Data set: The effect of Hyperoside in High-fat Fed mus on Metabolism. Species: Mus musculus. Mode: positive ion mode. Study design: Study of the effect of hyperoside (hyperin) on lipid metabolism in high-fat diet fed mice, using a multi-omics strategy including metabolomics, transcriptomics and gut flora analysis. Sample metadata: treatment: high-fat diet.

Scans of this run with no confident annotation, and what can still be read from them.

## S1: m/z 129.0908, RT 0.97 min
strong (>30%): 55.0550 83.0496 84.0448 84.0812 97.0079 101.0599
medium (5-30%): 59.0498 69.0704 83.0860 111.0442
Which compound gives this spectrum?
Precursor loses C2H4 to 101.0599, CH2O2 to 83.0860, C2H6O to 83.0496, C2H4O2 to 69.0704. Small ions: 101.0599 C5H9O2+, 84.0812 C5H10N+, 84.0448 C4H6NO+, 83.0860 C6H11+, 83.0496 C5H7O+.

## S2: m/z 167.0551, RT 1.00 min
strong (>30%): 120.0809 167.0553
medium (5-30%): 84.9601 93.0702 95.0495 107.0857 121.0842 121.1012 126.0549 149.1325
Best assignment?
Unknown.

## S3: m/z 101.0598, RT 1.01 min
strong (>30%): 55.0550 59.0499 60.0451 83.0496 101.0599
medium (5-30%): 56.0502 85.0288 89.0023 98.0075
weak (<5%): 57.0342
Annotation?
Tentatively 5-valerolactone, O=C1CCCCO1 or a related isomer (C5H8O2, [M+H]+).
Candidates for C5H8O2 [M+H]+, with the chance of each: 13% 5-valerolactone, O=C1CCCCO1; 6% Gamma-Valerolactone, CC1CCC(=O)O1; 4% 4-pentenoic acid, C=CCCC(=O)O; 77% none of these
Peak formulas, by exact mass: 55.0550 C4H7+ loss of CH2O2; 57.0342 C3H5O+ loss of C2H4O; 59.0499 C3H7O+ loss of C2H2O; 83.0496 C5H7O+ loss of H2O; 85.0288 C4H5O2+ loss of CH4; 101.0599 precursor

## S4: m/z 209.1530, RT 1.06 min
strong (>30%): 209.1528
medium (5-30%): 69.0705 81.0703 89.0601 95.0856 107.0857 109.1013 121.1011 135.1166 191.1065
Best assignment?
Small ions: 135.1166 C10H15+, 121.1011 C9H13+, 109.1013 C8H13+, 107.0857 C8H11+, 95.0856 C7H11+, 89.0601 C4H9O2+, 81.0703 C6H9+.

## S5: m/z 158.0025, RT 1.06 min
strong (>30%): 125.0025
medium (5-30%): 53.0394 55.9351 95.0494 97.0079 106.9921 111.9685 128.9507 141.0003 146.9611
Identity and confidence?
No confident match or formula.

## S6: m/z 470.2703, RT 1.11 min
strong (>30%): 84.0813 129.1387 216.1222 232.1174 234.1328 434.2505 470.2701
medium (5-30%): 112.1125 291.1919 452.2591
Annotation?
[M+H]+ of C19H39N3O10; best candidate, uncertain: O=C(CNCCCCNCCCNCC(=O)C(O)C(O)C(O)CO)C(O)C(O)C(O)CO. Likely class: Organooxygen compounds.
Candidates for C19H39N3O10 [M+H]+, with the chance of each: 52% O=C(CNCCCCNCCCNCC(=O)C(O)C(O)C(O)CO)C(O)C(O)C(O)CO; 3% NCCCNCCCCNCC(=O)C(O)C(OC1OC(CO)C(O)C(O)C1O)C(O)CO (in silico); 45% none of these
Peak formulas, by exact mass: 84.0813 C5H10N+; 112.1125 C7H14N+; 129.1387 C7H17N2+; 216.1222 C10H18NO4+; 232.1174 C10H18NO5+; 234.1328 C10H20NO5+; 291.1919 C13H27N2O5+; 434.2505 C19H36N3O8+ loss of 2 H2O; 452.2591 C19H38N3O9+ loss of H2O; 470.2701 precursor

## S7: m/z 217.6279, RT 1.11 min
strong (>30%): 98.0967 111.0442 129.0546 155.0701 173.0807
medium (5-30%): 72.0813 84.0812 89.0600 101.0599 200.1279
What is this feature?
Not annotated.

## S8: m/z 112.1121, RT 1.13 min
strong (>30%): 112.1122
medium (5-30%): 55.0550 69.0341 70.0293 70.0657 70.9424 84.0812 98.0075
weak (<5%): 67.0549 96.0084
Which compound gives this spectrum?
Tentative composition C7H14N+.

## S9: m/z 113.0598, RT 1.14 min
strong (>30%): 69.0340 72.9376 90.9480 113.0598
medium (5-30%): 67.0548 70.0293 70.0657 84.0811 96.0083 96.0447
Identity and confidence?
Precursor loses CH2O2 to 67.0548.

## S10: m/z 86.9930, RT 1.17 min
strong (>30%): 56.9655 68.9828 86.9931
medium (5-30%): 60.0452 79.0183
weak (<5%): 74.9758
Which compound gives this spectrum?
Precursor loses H2O to 68.9828.

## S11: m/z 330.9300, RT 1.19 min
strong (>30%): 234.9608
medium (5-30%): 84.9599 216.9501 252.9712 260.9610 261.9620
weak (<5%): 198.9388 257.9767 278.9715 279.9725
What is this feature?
Reads as inorganic or metal-containing ion.

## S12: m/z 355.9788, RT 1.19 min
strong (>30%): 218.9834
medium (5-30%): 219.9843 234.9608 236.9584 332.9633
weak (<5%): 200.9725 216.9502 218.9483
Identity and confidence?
Reads as inorganic or metal-containing ion.

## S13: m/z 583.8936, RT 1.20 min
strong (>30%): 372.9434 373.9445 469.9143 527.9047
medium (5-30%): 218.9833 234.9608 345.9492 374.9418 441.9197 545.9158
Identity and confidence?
Reads as inorganic or metal-containing ion.

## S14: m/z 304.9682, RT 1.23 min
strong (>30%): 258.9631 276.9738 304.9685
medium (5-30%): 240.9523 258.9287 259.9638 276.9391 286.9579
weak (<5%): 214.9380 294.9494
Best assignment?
Reads as inorganic or metal-containing ion.

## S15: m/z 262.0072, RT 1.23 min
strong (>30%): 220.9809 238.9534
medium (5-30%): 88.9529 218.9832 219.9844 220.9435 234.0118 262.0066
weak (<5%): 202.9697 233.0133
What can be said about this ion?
Reads as inorganic or metal-containing ion.

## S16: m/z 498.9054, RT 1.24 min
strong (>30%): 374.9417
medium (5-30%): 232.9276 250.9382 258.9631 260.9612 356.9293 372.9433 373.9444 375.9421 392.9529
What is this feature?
Reads as inorganic or metal-containing ion.

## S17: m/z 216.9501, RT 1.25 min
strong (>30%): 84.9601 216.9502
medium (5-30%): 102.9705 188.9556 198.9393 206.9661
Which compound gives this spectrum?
Reads as inorganic or metal-containing ion.

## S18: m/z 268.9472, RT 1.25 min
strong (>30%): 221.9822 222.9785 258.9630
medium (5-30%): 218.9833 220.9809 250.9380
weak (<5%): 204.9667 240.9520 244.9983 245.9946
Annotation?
Reads as inorganic or metal-containing ion.

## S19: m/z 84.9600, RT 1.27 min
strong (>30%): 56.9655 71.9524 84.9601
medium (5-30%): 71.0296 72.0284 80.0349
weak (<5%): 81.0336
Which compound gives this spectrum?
Precursor loses CO to 56.9655.

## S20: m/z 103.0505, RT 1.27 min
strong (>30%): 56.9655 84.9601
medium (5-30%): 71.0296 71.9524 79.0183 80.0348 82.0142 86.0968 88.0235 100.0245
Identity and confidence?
Not annotated.

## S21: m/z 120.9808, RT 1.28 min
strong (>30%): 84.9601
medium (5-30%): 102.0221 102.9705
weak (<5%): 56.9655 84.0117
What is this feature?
Precursor loses H2O to 102.9705, 2 H2O to 84.9601.

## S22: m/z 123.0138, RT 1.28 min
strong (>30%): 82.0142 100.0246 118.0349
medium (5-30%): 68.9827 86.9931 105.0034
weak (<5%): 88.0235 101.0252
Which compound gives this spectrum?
Reads as magnesium adduct ion (MgC2H6NO2Na+).

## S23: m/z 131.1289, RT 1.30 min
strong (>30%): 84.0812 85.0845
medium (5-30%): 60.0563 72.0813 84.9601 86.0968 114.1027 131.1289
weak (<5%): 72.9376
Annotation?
Likely Agmatine, N=C(N)NCCCCN (C5H14N4, [M+H]+).

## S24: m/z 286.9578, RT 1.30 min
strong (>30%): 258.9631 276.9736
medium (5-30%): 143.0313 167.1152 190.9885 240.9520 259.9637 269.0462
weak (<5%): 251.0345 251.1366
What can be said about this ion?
Reads as inorganic or metal-containing ion.

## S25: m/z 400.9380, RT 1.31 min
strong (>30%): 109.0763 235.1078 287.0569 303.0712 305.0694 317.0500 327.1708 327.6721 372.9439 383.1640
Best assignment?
Precursor loses CO to 372.9439. Small ions: 109.0763 C6H9N2+.

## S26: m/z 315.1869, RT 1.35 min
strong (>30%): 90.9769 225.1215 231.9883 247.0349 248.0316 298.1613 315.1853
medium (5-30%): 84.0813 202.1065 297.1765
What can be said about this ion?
Precursor loses NH3 to 298.1613, H2O to 297.1765.

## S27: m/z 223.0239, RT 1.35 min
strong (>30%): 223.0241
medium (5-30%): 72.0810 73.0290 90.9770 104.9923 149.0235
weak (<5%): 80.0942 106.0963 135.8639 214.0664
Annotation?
Precursor loses C2H2O3 to 149.0235.

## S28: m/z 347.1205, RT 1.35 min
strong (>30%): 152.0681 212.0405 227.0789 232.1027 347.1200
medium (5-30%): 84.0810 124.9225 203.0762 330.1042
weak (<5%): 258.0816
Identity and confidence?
Composition C12H24KN2O7+; not identified further. This ion alone may not settle the call.

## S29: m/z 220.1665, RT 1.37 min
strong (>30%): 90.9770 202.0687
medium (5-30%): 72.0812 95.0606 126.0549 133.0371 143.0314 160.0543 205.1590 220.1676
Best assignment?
Small ions: 72.0812 C4H10N+.

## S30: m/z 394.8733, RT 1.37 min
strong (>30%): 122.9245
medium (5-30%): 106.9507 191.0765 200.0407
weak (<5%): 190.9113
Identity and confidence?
Reads as inorganic or metal-containing ion.
